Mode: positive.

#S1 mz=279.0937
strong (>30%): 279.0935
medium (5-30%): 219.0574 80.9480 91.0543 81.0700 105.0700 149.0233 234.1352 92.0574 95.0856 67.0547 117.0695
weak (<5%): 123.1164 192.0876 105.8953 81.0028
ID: Tentative composition C18H16OP+. This scan alone may not settle the call. tR 4.8 min.

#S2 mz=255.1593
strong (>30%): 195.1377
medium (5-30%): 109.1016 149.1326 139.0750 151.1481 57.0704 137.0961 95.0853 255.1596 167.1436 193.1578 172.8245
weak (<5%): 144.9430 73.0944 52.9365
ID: Mass differences fit C2H4O2 to 195.1377, C6H10O4 to 109.1016. C14H23O4+; most likely C14H22O4 as [M+H]+. No structure assigned. Confidence 0.89. tR 4.8 min.

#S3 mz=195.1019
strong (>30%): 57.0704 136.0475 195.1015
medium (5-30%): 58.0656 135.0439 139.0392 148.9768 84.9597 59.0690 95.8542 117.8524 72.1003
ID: Mass differences fit C4H8 to 139.0392. Tentative composition C11H15O3+. Confidence 0.50. tR 4.7 min.

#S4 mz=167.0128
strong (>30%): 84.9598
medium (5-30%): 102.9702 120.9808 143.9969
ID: Reads as inorganic or metal-containing ion. Confidence 0.80. tR 4.5 min.

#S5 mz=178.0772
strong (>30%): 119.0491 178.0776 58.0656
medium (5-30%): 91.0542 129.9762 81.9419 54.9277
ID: No annotation. tR 4.5 min.

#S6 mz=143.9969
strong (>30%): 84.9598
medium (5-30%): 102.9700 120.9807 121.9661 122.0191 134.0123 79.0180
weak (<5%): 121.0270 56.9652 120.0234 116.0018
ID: Reads as inorganic or metal-containing ion. Confidence 0.80. tR 4.5 min.

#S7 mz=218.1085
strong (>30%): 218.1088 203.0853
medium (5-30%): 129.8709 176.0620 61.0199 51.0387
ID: Mass differences fit C3H6 to 176.0620. Tentative formulas, best first: C12H13FN3+ (score 0.41, explains 68%). tR 4.4 min.

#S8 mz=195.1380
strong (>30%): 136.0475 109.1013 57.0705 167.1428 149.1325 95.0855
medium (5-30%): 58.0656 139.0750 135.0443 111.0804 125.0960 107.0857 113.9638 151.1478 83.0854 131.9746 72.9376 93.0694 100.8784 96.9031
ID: Mass differences fit CO to 167.1428, CO2 to 151.1478, CH2O2 to 149.1325, C4H8 to 139.0750. The ion is C12H19O2+. Confidence 0.98. tR 4.8 min.

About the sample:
Instrument: Q Exactive
Preparation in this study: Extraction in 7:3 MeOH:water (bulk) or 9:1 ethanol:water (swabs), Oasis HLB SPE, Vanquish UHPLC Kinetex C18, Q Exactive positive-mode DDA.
Run type: pooled QC
Method: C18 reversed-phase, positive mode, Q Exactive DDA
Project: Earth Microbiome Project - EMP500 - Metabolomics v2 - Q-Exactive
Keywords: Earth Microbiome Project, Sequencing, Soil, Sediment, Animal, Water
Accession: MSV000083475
